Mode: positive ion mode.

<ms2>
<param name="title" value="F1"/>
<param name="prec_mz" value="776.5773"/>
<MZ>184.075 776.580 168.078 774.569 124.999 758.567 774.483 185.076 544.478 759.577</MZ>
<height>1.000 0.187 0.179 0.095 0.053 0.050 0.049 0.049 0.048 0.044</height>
<ion>"" "C42H83NO9P+ (precursor)" "C5H15NO3P+" "" "C2H6O4P+" "C42H81NO8P+ loss of H2O" "" "" "" ""</ion>
</ms2>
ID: Likely formula C42H82NO9P ([M+H]+, ion C42H83NO9P+). RT = 565 s

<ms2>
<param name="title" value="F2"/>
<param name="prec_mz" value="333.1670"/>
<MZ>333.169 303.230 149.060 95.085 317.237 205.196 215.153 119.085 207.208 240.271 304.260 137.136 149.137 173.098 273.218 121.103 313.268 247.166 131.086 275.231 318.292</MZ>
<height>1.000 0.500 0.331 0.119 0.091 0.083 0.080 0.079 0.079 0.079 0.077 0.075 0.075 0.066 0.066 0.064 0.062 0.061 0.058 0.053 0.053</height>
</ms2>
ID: Precursor loses C3H2O3 to 247.166. Fragments with one fitting formula: 131.086 C10H11+. Formula: undetermined. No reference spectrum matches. RT = 577 s

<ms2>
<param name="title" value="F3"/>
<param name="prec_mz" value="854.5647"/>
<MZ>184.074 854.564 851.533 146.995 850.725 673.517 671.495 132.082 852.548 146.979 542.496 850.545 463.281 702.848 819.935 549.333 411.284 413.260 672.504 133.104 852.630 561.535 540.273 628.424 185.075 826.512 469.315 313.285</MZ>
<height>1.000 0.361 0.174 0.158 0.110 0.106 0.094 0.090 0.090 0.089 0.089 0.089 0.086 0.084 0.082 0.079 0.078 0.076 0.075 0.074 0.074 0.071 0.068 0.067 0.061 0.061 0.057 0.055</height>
<ion>"" "C48H82NNaO8P+ (precursor)" "" "" "" "" "" "C9H10N+" "" "" "" "" "" "" "" "" "" "" "" "" "" "" "" "" "" "" "" ""</ion>
</ms2>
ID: Ion formula probably C48H82NNaO8P+. Another ion of the same compound would help confirm this. RT = 581 s

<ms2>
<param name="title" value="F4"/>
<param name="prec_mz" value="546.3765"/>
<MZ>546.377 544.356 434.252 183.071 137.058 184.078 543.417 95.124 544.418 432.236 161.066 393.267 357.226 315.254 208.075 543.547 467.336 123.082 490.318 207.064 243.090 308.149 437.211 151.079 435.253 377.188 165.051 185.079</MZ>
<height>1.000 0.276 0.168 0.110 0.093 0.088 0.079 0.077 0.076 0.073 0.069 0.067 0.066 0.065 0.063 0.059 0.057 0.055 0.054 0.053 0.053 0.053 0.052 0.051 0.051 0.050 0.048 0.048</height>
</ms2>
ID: Precursor loses C4H8 to 490.318. Fragments with one fitting formula: 123.082 C8H11O+. Formula: undetermined. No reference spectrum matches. RT = 606 s

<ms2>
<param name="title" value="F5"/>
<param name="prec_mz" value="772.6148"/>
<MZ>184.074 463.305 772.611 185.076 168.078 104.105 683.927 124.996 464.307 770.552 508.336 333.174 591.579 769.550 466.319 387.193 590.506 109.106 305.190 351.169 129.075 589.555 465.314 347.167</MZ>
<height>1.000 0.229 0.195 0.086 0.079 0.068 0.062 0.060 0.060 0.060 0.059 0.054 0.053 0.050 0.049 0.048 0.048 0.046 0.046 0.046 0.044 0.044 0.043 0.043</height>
<ion>"C5H15NO4P+" "" "" "" "C5H15NO3P+" "" "" "" "" "" "" "" "" "" "" "" "" "" "" "" "" "C39H73O3+" "" ""</ion>
</ms2>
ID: A weak lead: PC O-36:2, C44H86NO7P, [M+H]+. RT = 608 s

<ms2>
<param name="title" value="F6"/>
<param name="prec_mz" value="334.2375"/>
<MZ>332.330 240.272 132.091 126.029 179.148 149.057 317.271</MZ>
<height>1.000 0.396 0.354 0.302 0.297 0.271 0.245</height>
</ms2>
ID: Ion formula probably C20H32NO3+. Some main peaks are unassigned, so the spectrum may be mixed. RT = 633 s

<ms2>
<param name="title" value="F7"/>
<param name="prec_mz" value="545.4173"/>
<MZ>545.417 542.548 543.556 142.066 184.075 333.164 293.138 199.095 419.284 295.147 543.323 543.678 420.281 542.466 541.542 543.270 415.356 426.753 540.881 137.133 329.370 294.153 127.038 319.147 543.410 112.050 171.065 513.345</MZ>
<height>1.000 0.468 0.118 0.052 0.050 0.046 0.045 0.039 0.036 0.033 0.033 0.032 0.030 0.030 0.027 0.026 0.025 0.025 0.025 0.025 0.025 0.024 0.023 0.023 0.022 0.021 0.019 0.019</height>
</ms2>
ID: Fragments with one fitting formula: 142.066 C10H8N+, 137.133 C10H17+. Formula: undetermined. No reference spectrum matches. RT = 651 s

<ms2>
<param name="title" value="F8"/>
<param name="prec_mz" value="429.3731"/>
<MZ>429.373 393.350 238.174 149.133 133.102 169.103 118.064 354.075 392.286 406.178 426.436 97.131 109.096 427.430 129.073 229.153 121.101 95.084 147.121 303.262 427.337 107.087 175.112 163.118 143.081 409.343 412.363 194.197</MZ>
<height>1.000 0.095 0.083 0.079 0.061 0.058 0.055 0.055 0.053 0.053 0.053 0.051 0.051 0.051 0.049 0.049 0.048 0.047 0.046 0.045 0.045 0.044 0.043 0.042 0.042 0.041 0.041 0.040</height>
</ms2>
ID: The ion is C29H49O2+. RT = 651 s

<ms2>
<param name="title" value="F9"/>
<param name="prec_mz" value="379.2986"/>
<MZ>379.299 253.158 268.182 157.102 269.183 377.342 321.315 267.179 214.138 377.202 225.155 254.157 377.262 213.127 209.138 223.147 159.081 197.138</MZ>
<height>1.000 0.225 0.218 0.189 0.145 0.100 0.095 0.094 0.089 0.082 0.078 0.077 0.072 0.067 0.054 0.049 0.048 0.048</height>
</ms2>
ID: Fragments with one fitting formula: 157.102 C12H13+. Formula candidates: C27H39O+ (40% of fragment height). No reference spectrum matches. RT = 661 s

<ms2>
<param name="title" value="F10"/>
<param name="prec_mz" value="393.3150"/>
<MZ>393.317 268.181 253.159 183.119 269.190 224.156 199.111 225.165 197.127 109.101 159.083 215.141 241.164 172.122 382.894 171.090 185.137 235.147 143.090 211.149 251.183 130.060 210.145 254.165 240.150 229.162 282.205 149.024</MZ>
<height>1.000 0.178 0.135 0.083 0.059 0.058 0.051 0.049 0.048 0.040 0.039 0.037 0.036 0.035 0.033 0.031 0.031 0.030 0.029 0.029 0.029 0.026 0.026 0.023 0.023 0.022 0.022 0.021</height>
<ion>"C28H41O+ (precursor)" "" "C18H21O+" "C14H15+" "C19H25O+" "" "C14H15O+" "C17H21+" "" "C8H13+" "" "" "" "" "" "" "" "C18H19+" "" "C16H19+" "" "" "" "" "" "" "" ""</ion>
</ms2>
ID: Ion formula probably C28H41O+. RT = 679 s.
Chance of each structure: 1alpha,25-dihydroxyvitamin D2, C=C1C(=CC=C2CCCC3(C)C2CCC3C(C)C=CC(C)C(C)(C)O)CC(O)CC1O as [M+H-2H2O]+, p=0.11; C=CC(=CCCC)C(C)=CC1CCC=C(C2=CC=CC(OC)CC2)C=C1CCC as [M+H]+, p=0.07; 1alpha,24S-Dihydroxyvitamin D2, C=C1C(=CC=C2CCCC3(C)C2CCC3C(C)C=CC(C)(O)C(C)C)CC(O)CC1O as [M+H-2H2O]+, p=0.06; not listed, p=0.76

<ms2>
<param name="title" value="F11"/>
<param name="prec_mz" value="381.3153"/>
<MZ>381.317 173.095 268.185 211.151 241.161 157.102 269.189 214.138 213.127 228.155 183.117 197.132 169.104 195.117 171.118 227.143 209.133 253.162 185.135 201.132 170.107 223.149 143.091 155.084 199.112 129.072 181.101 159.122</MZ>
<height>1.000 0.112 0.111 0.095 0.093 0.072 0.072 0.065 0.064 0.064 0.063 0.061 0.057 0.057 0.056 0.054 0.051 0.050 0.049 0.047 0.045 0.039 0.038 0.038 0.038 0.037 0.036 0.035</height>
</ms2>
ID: Fragments with one fitting formula: 171.118 C13H15+, 157.102 C12H13+. Formula: undetermined. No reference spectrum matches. RT = 682 s

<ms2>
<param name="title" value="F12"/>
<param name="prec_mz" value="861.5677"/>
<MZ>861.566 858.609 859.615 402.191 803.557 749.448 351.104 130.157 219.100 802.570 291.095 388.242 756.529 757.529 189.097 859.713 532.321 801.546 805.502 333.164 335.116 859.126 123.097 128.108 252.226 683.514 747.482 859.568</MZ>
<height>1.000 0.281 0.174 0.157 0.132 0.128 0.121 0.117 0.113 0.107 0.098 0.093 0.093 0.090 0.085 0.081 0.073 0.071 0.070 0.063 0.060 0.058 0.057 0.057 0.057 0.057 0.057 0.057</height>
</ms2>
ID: Precursor loses C2H4O2 to 801.546. Fragments with one fitting formula: 128.108 C7H14NO+. Formula: undetermined. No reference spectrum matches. RT = 711 s

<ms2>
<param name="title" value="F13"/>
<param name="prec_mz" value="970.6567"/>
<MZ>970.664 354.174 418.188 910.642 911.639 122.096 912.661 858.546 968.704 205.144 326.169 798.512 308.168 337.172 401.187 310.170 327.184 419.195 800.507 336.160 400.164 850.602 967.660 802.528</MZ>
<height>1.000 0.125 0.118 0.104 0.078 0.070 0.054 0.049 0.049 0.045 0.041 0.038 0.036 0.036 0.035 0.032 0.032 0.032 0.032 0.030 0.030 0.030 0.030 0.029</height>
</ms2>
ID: Precursor loses C2H4O2 to 910.642. Fragments with one fitting formula: 122.096 C8H12N+. Formula: undetermined. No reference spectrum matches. RT = 730 s

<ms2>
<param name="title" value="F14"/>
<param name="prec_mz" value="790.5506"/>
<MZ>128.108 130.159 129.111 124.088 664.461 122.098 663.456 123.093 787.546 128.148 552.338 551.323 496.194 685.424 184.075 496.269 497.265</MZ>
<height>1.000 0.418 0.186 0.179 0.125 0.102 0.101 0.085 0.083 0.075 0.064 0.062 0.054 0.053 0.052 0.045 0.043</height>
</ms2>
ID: Fragments with one fitting formula: 130.159 C8H20N+, 128.108 C7H14NO+, 123.093 C7H11N2+, 122.098 C8H12N+. Formula: undetermined. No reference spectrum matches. RT = 763 s

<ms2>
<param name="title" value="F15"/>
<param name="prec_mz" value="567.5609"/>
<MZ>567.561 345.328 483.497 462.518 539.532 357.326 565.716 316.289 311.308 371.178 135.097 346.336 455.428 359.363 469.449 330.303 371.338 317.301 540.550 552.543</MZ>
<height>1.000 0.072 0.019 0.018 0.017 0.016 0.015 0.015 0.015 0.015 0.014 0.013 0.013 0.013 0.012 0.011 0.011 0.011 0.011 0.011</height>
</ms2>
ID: Precursor loses HCN to 540.550, C2H4 to 539.532. Formula candidates: C39H71N2+ (61% of fragment height). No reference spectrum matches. RT = 771 s

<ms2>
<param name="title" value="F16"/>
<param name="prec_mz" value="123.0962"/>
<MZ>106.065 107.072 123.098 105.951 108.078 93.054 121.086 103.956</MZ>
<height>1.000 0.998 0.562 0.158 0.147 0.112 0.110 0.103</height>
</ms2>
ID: Formula: undetermined. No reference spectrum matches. RT = 845 s

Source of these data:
Organism: Tunicata
Instrument: Bruker Maxis qTOF
Preparation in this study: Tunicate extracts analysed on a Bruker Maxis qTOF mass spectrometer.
Setting: South Africa marine collection
Material: tunicate extract
Method: Bruker Maxis qTOF
Project: South African Tunicate Collection
Keywords: Tunicates
